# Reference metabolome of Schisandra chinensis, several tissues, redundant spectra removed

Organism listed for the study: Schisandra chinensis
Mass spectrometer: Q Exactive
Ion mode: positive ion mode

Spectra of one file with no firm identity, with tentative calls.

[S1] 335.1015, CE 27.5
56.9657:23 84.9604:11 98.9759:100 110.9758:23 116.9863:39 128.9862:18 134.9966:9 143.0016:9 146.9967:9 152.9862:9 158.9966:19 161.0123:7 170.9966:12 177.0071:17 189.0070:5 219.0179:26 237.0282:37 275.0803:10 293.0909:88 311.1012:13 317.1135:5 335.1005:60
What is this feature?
Reads as calcium adduct ion (CaC12H23O8+).

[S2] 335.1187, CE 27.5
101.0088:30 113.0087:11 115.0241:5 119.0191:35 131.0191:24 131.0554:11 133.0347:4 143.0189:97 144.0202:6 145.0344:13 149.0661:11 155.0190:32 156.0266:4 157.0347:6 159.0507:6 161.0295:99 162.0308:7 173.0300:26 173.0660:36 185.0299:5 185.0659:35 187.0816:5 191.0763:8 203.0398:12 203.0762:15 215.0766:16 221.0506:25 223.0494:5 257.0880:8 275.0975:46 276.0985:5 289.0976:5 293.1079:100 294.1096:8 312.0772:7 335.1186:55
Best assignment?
Precursor loses C2H2O to 293.1079, C2H4O2 to 275.0975, C5H8O4 to 203.0762, C6H10O5 to 173.0660.

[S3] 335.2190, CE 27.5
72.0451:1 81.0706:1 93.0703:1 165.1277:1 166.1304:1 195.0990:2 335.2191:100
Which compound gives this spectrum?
Ion formula probably C18H32NaO4+. The call may need more than this one scan.
Annotated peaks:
81.0706 = C6H9+
93.0703 = C7H9+
165.1277 = C11H17O+
195.0990 = C9H16NaO3+
335.2191 = C18H32NaO4+ precursor

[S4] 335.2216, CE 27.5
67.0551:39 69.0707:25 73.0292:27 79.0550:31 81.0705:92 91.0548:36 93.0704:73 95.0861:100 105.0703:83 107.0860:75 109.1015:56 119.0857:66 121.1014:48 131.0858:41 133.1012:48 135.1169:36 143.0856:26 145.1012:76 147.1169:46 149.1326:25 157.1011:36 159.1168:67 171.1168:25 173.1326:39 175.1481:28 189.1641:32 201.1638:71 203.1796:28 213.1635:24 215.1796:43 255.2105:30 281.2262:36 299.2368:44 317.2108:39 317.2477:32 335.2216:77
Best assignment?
Precursor loses H2O to 317.2108, C5H8O4 to 203.1796, C6H10O4 to 189.1641. Fragments with one fitting formula: 173.1326 C13H17+, 171.1168 C13H15+, 159.1168 C12H15+, 157.1011 C12H13+, 149.1326 C11H17+, 147.1169 C11H15+, 145.1012 C11H13+, 143.0856 C11H11+, 135.1169 C10H15+, 133.1012 C10H13+, 131.0858 C10H11+, 121.1014 C9H13+, 119.0857 C9H11+, 109.1015 C8H13+, 107.0860 C8H11+, 105.0703 C8H9+, 95.0861 C7H11+, 93.0704 C7H9+, 91.0548 C7H7+.

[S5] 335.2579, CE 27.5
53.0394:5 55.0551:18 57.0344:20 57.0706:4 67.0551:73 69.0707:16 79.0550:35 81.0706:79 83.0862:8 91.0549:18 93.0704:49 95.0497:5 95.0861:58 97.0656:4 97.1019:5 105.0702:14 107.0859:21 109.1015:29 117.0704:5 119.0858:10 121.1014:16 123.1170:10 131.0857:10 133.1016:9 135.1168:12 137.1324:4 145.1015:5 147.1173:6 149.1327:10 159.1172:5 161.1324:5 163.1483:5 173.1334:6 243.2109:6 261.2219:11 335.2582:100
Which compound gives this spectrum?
A weak lead: MG 18:3, C21H36O4, [M+H-H2O]+.
Annotated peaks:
53.0394 = C4H5+
55.0551 = C4H7+
57.0344 = C3H5O+
57.0706 = C4H9+
67.0551 = C5H7+
69.0707 = C5H9+
79.0550 = C6H7+
81.0706 = C6H9+
83.0862 = C6H11+
91.0549 = C7H7+
93.0704 = C7H9+
95.0497 = C6H7O+
95.0861 = C7H11+
97.0656 = C6H9O+
97.1019 = C7H13+
105.0702 = C8H9+
107.0859 = C8H11+
109.1015 = C8H13+
117.0704 = C9H9+
119.0858 = C9H11+
121.1014 = C9H13+
123.1170 = C9H15+
131.0857 = C10H11+
133.1016 = C10H13+
135.1168 = C10H15+
137.1324 = C10H17+
145.1015 = C11H13+
147.1173 = C11H15+
149.1327 = C11H17+
159.1172 = C12H15+
161.1324 = C12H17+
163.1483 = C12H19+
173.1334 = C13H17+
243.2109 = C18H27+ (C3H8O3 lost)
261.2219 = C18H29O+ (C3H6O2 lost)
335.2582 = C21H35O3+ precursor

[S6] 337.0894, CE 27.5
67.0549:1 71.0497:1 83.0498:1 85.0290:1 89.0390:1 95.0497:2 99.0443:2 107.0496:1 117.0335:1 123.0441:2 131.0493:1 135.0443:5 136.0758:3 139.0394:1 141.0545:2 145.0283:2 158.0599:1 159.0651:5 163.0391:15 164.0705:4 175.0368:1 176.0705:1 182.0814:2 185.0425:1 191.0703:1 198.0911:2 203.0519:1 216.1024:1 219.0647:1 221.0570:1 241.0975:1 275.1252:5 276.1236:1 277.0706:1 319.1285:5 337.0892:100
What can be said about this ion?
Ion formula probably C14H18NaO8+.
Annotated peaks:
67.0549 = C5H7+
71.0497 = C4H7O+
83.0498 = C5H7O+
85.0290 = C4H5O2+
89.0390 = C7H5+
95.0497 = C6H7O+
99.0443 = C5H7O2+
107.0496 = C7H7O+
117.0335 = C8H5O+
123.0441 = C7H7O2+
131.0493 = C9H7O+
135.0443 = C8H7O2+
139.0394 = C7H7O3+
141.0545 = C7H9O3+
145.0283 = C9H5O2+
159.0651 = C7H11O4+
163.0391 = C9H7O3+
175.0368 = C8H8NaO3+
185.0425 = C6H10NaO5+
191.0703 = C11H11O3+
219.0647 = C12H11O4+
277.0706 = C14H13O6+ (H5NaO2 lost)
337.0892 = C14H18NaO8+ precursor

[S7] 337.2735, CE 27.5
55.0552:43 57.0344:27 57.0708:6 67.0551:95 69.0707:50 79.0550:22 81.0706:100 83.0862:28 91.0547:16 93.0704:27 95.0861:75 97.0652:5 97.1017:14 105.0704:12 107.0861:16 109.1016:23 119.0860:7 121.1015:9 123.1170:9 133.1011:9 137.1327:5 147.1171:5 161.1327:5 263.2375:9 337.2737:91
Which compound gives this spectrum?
Likely the lipid MG 18:2 (C21H38O4, [M+H-H2O]+).
Annotated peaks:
55.0552 = C4H7+
57.0344 = C3H5O+
57.0708 = C4H9+
67.0551 = C5H7+
69.0707 = C5H9+
79.0550 = C6H7+
81.0706 = C6H9+
83.0862 = C6H11+
91.0547 = C7H7+
93.0704 = C7H9+
95.0861 = C7H11+
97.0652 = C6H9O+
97.1017 = C7H13+
105.0704 = C8H9+
107.0861 = C8H11+
109.1016 = C8H13+
119.0860 = C9H11+
121.1015 = C9H13+
123.1170 = C9H15+
133.1011 = C10H13+
137.1327 = C10H17+
147.1171 = C11H15+
161.1327 = C12H17+
263.2375 = C18H31O+ (C3H6O2 lost)
337.2737 = C21H37O3+ precursor

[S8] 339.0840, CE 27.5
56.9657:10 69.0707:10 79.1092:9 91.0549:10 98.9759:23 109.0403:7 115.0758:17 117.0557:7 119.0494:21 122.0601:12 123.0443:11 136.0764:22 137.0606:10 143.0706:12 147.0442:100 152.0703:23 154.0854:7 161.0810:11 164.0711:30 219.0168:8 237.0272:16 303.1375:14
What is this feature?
Ion formula probably C17H16NaO6+.
Annotated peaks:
69.0707 = C5H9+
91.0549 = C7H7+
115.0758 = C6H11O2+
117.0557 = C5H9O3+
119.0494 = C8H7O+
123.0443 = C7H7O2+
137.0606 = C8H9O2+
143.0706 = C7H11O3+
147.0442 = C9H7O2+
